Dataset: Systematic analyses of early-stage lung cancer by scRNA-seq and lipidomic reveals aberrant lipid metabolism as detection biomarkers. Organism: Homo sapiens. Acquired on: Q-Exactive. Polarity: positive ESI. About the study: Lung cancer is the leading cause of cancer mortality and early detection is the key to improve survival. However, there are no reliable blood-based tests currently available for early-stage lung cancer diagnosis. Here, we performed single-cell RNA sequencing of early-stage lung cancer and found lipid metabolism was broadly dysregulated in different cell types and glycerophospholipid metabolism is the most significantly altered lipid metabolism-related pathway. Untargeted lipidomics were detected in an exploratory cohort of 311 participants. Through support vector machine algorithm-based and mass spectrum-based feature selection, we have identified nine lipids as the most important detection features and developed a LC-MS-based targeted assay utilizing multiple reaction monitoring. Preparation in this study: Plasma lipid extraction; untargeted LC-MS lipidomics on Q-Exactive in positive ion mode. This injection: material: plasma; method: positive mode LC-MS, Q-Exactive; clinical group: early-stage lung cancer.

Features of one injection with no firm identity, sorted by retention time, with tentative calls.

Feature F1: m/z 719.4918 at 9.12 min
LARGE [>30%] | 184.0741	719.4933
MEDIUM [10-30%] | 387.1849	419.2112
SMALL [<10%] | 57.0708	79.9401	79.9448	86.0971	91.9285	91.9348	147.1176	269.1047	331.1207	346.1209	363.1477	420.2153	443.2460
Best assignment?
Low-mass fragments fit 147.1176 C11H15+, 86.0971 C5H12N+, 57.0708 C4H9+. No confident formula. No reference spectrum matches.

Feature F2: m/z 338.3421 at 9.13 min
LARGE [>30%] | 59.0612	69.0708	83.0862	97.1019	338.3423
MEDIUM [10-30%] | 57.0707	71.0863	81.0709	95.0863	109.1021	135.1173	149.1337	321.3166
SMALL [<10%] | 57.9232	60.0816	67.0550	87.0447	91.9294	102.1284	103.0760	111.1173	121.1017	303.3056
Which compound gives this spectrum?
Precursor loses NH3 to 321.3166, H2O + NH3 to 303.3056. Peaks explained: 135.1173 C10H15+, 97.1019 C7H13+, 95.0863 C7H11+, 83.0862 C6H11+, 69.0708 C5H9+, 57.0707 C4H9+. Likely formula C22H43NO ([M+H]+, ion C22H44NO+). Estimated probability 0.80.

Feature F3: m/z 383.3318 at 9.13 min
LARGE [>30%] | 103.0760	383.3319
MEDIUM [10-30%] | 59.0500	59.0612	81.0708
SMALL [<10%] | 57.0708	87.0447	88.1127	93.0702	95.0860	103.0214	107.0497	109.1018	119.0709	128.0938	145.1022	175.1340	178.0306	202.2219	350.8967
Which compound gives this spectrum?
Ion formula C27H43O+; adduct and structure open. This scan alone may not settle the call.

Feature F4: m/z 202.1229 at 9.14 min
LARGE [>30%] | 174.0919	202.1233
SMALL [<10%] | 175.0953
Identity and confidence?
Precursor loses C2H4 to 174.0919. Tentatively 6-ethoxy-2,4-dimethylquinoline, CCOc1ccc2nc(C)cc(C)c2c1 (C13H15NO, [M+H]+). Estimated probability 0.67.
Candidates for C13H15NO [M+H]+, with the chance of each: 6-ethoxy-2,4-dimethylquinoline, CCOc1ccc2nc(C)cc(C)c2c1 (67%); other (33%)

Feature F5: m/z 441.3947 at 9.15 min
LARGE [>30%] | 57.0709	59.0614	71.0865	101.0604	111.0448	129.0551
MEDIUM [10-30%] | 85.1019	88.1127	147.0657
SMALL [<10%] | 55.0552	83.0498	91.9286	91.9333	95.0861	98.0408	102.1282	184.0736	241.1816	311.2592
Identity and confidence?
Likely formula C27H52O4 ([M+H]+, ion C27H53O4+). Estimated probability 0.90.
Candidates for C27H52O4 [M+H]+, with the chance of each: CCCCCCCCCCCCCOC(=O)CCCCC(=O)OCCCCCCCC (in silico) (14%); other (86%)

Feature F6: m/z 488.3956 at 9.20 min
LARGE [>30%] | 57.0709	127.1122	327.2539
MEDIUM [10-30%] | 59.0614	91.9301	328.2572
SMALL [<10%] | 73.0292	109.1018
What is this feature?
Ion formula probably C27H54NO6+.

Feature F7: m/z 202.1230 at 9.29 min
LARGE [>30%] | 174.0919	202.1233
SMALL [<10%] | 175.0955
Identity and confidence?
Precursor loses C2H4 to 174.0919. Tentatively 6-ethoxy-2,4-dimethylquinoline, CCOc1ccc2nc(C)cc(C)c2c1 (C13H15NO, [M+H]+). Estimated probability 0.67.
Candidates for C13H15NO [M+H]+, with the chance of each: 6-ethoxy-2,4-dimethylquinoline, CCOc1ccc2nc(C)cc(C)c2c1 (67%); other (33%)

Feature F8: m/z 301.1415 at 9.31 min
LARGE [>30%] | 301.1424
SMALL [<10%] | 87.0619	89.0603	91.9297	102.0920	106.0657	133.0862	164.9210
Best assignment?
Low-mass fragments fit 106.0657 C7H8N+, 89.0603 C4H9O2+. Often a marker: 89.0603 (polyethylene glycol unit); isomers are possible. No confident formula. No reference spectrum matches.

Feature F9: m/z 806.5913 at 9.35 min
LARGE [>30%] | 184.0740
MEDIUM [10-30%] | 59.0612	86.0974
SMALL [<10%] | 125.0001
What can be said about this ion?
Tentatively the lipid PC 35:1;O2 (C43H84NO10P, [M+H]+). Estimated probability 0.56.

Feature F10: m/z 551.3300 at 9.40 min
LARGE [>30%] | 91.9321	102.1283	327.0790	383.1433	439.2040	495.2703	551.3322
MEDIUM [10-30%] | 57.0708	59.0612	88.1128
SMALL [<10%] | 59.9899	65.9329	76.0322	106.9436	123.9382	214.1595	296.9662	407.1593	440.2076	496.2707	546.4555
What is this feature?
Precursor loses C4H8 to 495.2703. Ion formula probably C34H48O4P+. This ion alone may not settle the call. Estimated probability 0.53.

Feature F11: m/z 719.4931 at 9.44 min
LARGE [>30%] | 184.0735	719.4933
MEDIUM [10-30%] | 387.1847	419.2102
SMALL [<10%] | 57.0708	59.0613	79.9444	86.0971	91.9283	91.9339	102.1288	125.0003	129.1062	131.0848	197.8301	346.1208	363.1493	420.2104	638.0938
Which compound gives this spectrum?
Low-mass fragments fit 86.0971 C5H12N+, 59.0613 C2H7N2+, 57.0708 C4H9+. No confident formula. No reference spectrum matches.

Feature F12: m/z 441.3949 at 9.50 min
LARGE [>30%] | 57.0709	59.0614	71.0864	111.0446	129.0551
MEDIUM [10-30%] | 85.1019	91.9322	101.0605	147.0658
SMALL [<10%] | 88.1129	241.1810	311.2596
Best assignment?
Fragments: 71.0864 C5H11+, 57.0709 C4H9+. Likely formula C27H52O4 ([M+H]+, ion C27H53O4+). Estimated probability 0.90.
Candidates for C27H52O4 [M+H]+, with the chance of each: CCCCCCCCCCCCCOC(=O)CCCCC(=O)OCCCCCCCC (in silico) (14%); other (86%)

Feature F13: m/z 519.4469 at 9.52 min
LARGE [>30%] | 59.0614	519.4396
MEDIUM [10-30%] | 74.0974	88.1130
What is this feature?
Low-mass fragments fit 88.1130 C5H14N+, 74.0974 C4H12N+, 59.0614 C2H7N2+. No confident formula. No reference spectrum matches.

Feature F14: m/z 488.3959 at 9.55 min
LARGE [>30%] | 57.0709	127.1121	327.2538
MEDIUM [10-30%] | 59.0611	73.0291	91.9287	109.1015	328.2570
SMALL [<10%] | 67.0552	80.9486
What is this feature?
Fragments: 327.2538 C19H35O4+, 127.1121 C8H15O+, 57.0709 C4H9+. Ion formula probably C27H54NO6+.

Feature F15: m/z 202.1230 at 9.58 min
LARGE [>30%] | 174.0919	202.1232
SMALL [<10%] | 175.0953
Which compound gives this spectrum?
Precursor loses C2H4 to 174.0919. Tentatively 6-ethoxy-2,4-dimethylquinoline, CCOc1ccc2nc(C)cc(C)c2c1 (C13H15NO, [M+H]+). Estimated probability 0.66.
Candidates for C13H15NO [M+H]+, with the chance of each: 6-ethoxy-2,4-dimethylquinoline, CCOc1ccc2nc(C)cc(C)c2c1 (66%); other (34%)

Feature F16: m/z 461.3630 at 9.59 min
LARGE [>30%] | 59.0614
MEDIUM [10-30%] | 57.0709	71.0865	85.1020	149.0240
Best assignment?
Ion formula C29H49O4+; adduct and structure open. This scan alone may not settle the call. Much of the strong signal is not assigned to this ion.

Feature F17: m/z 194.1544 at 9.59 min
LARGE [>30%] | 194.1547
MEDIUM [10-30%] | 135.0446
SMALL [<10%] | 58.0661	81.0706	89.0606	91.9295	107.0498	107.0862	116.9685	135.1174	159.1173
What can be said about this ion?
Precursor loses H2O + NH3 to 159.1173. Likely formula C12H19NO ([M+H]+, ion C12H20NO+).

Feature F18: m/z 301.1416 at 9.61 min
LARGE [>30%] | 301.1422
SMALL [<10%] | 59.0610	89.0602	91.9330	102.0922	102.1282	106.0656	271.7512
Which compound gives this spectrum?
Low-mass fragments fit 106.0656 C7H8N+, 102.1282 C6H16N+, 89.0602 C4H9O2+. Often a marker: 89.0602 (polyethylene glycol unit); isomers are possible. No confident formula. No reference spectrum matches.

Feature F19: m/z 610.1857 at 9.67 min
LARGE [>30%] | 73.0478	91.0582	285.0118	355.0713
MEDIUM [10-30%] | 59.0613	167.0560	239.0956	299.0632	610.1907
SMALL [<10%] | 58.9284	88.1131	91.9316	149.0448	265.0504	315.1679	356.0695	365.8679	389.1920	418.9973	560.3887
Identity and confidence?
Likely siloxane background ion. Estimated probability 0.95.
